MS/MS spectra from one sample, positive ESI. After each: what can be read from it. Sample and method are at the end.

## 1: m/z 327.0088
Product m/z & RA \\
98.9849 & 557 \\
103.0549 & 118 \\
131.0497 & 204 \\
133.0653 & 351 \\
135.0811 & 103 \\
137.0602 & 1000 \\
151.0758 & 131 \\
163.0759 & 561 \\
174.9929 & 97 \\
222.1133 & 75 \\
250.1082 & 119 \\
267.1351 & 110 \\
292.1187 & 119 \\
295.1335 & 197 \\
Tentative composition C9H19Cl3O4P+. A better scan would help confirm this. Eluted at 519 s.

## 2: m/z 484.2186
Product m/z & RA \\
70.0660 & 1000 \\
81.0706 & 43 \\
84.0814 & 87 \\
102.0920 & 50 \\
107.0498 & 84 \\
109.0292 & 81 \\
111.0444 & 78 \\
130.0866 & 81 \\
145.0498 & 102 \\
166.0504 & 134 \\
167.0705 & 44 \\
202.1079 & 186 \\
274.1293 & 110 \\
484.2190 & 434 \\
Small ions: 166.0504 C8H8NO3+, 107.0498 C7H7O+, 84.0814 C5H10N+. No formula scored well. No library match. Eluted at 520 s.

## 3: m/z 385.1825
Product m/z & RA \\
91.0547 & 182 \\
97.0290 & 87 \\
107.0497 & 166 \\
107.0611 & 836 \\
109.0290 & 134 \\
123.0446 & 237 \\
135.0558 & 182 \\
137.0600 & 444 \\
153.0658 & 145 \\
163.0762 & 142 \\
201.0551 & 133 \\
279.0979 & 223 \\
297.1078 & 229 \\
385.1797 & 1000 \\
Small ions: 123.0446 C7H7O2+, 107.0611 C6H7N2+, 91.0547 C7H7+. No formula scored well. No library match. Eluted at 520 s.

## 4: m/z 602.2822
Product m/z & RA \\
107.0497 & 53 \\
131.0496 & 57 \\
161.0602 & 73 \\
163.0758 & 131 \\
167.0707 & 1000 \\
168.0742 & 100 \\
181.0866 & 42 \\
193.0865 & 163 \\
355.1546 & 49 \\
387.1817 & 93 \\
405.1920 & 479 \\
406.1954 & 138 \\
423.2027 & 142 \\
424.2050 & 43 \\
Tentatively COc1cc(CC(CO)C(COC2OC(CO)C(O)C(O)C2O)Cc2cc(OC)c(O)c(OC)c2)cc(OC)c1O or a related isomer (C28H40O13, [M+NH4]+). (p = 0.51). Eluted at 520 s.
Ranked candidates for C28H40O13 [M+NH4]+: COc1cc(CC(CO)C(COC2OC(CO)C(O)C(O)C2O)Cc2cc(OC)c(O)c(OC)c2)cc(OC)c1O (23%) | COCC(Cc1cc(OC)c(O)c(OC)c1)C(COC1OC(CO)C(O)C(O)C1O)Cc1cc(O)c(O)c(OC)c1 (4%) | COc1cc(CC(CO)C(CO)Cc2cc(OC)c(OC3OC(CO)C(O)C(O)C3O)c(OC)c2)cc(OC)c1O (3%) | something else (70%)

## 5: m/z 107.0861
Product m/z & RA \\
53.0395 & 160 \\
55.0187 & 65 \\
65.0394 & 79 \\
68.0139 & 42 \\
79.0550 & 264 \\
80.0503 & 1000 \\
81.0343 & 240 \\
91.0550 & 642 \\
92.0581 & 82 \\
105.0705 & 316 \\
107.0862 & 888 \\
Losses from the precursor: C2H4 to 79.0550. Tentative composition C8H11+. Eluted at 521 s.

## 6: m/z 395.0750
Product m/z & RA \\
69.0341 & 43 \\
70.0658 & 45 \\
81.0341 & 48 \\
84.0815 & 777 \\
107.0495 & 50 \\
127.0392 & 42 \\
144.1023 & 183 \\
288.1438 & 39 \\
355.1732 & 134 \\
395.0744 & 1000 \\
Small ions: 144.1023 C7H14NO2+, 107.0495 C7H7O+, 84.0815 C5H10N+. No formula scored well. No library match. Eluted at 521 s.

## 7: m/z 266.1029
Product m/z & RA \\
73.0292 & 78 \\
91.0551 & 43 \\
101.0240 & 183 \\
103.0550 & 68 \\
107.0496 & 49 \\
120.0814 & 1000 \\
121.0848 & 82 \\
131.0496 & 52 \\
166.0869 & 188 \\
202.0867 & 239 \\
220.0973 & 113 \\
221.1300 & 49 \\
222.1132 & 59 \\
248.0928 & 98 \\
Losses from the precursor: CH2O2 to 220.0973, CH2O2 + H2O to 202.0867. Likely N-succinyl-phenylalanine, O=C(O)CCC(=O)NC(Cc1ccccc1)C(=O)O (C13H15NO5, [M+H]+). Likely class: Carboxylic acids and derivatives. (p = 0.72). Eluted at 522 s.
Ranked candidates for C13H15NO5 [M+H]+: N-succinyl-phenylalanine, O=C(O)CCC(=O)NC(Cc1ccccc1)C(=O)O (72%) | something else (28%)

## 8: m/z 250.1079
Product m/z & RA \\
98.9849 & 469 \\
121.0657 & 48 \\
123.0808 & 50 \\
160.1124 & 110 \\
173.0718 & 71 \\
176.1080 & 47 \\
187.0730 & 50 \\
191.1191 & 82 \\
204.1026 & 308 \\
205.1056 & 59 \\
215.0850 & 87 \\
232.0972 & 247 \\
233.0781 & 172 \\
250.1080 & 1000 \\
Losses from the precursor: H2O to 232.0972, CH2O2 to 204.1026, C2H2O3 to 176.1080, C5H7NO3 to 121.0657. Small ions: 123.0808 C8H11O+, 121.0657 C8H9O+. No formula scored well. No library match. Eluted at 522 s.

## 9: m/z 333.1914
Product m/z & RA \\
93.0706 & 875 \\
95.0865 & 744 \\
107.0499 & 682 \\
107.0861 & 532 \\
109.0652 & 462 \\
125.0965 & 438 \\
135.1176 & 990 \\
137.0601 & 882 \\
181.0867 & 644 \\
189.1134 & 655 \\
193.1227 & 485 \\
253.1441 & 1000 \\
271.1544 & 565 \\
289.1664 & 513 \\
Small ions: 135.1176 C10H15+, 107.0499 C7H7O+, 93.0706 C7H9+. No formula scored well. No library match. Eluted at 522 s.

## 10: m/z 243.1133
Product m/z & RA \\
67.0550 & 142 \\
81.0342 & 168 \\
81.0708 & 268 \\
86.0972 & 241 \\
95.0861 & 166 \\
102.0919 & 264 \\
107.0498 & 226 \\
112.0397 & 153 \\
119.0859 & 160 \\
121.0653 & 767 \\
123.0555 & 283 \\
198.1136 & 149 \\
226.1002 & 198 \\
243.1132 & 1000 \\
Ion C14H15N2O2+, likely [M+H]+ of C14H14N2O2; structure open. (p = 0.81). Eluted at 522 s.

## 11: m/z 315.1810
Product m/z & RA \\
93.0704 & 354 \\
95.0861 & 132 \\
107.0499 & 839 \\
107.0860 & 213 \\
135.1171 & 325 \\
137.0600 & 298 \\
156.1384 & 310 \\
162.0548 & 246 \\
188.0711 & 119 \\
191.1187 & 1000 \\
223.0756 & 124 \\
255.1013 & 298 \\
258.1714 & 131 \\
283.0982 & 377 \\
Losses from the precursor: C6H12O6 to 135.1171. Small ions: 135.1171 C10H15+, 107.0499 C7H7O+, 93.0704 C7H9+. No formula scored well. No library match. Eluted at 523 s.

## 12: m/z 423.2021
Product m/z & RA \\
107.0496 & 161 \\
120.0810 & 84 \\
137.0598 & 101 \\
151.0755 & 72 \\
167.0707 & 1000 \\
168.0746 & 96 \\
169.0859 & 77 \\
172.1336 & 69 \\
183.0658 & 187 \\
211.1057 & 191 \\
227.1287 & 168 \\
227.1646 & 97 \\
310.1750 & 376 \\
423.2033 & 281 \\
Tentative composition C22H31O8+. (p = 0.51). Eluted at 523 s.

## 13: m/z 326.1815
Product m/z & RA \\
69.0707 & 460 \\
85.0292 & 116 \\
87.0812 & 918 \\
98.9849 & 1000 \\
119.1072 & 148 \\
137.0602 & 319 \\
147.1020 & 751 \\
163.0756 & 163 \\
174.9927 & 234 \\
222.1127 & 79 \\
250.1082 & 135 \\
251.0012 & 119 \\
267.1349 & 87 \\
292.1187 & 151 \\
Ion C13H28NO8+, likely [M+NH4]+ of C13H24O8; structure open. (p = 0.96). Eluted at 523 s.

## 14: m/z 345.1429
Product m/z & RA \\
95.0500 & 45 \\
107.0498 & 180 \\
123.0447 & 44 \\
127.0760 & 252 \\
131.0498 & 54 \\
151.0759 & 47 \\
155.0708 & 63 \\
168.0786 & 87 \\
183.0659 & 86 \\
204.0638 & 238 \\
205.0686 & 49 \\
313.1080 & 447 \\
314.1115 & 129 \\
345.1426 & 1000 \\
Small ions: 155.0708 C8H11O3+, 127.0760 C7H11O2+, 107.0498 C7H7O+. No formula scored well. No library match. Eluted at 524 s.

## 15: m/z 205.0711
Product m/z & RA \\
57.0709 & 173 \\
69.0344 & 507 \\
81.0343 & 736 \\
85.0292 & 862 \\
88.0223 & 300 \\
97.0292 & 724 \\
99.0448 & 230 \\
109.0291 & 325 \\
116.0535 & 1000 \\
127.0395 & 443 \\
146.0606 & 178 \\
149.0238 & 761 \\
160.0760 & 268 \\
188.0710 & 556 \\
The ion is C8H13O6+. (p = 0.99). Eluted at 525 s.

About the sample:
Source: Cyrtopodium glutiniferum
MS platform: Q Exactive Plus
Study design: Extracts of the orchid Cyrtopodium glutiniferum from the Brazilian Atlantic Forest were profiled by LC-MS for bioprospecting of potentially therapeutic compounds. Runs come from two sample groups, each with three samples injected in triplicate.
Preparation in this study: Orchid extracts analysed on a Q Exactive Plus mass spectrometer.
Title: Cyrtopodium glutiniferum Atlantic Forest
